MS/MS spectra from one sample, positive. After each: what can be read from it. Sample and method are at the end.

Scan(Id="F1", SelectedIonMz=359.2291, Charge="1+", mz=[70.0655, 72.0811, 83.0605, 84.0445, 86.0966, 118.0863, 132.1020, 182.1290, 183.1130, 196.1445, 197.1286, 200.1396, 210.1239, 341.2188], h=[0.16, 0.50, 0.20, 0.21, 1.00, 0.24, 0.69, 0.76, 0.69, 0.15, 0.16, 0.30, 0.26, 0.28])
Neutral losses: H2O to 341.2188. Assigned ions: 182.1290 C9H16N3O+, 86.0966 C5H12N+. [M+H]+ of C16H30N4O5; a weak lead is Gln-Val-Leu, CC(C)CC(NC(=O)C(NC(=O)C(N)CCC(N)=O)C(C)C)C(=O)O or something close to it. Elutes at 113 s.
Chance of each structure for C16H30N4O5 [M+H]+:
33% Gln-Val-Leu, CC(C)CC(NC(=O)C(NC(=O)C(N)CCC(N)=O)C(C)C)C(=O)O
12% Gln-Val-Ile, CCC(C)C(NC(=O)C(NC(=O)C(N)CCC(N)=O)C(C)C)C(=O)O
55% something else

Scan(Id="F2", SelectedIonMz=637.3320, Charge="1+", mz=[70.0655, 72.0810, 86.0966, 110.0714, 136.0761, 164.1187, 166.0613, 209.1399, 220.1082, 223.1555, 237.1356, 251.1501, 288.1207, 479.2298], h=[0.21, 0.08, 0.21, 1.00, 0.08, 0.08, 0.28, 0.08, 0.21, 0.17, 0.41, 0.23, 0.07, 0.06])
Fragments with one fitting formula: 136.0761 C8H10NO+, 110.0714 C5H8N3+, 86.0966 C5H12N+, 72.0810 C4H10N+, 70.0655 C4H8N+. Often a marker: 110.0714 (histidine immonium), 86.0966 (leucine or isoleucine immonium), 70.0655 (proline immonium); isomers are possible. Elutes at 113 s.

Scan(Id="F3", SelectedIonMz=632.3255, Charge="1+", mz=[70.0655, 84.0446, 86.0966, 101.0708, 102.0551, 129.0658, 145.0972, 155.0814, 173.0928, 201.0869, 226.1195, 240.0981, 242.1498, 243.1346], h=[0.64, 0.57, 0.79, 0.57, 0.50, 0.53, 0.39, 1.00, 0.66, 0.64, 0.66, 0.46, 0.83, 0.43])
Fragments with one fitting formula: 145.0972 C6H13N2O2+, 129.0658 C5H9N2O2+, 102.0551 C4H8NO2+, 101.0708 C4H9N2O+, 86.0966 C5H12N+, 84.0446 C4H6NO+, 70.0655 C4H8N+. Often a marker: 86.0966 (leucine or isoleucine immonium), 84.0446 (glutamate or glutamine fragment), 70.0655 (proline immonium); isomers are possible. Elutes at 113 s.

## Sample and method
Source: Mus musculus
Acquired on: Q Exactive
Study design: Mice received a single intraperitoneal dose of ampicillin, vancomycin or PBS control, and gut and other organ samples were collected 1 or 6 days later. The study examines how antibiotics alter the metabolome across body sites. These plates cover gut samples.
This injection: extract: methanol-water (1:1); method: reverse phase C18, positive ESI, Q Exactive; material: colon
Dataset: ABX 3D Mouse Plates 1-16
Tags: 3DMouse
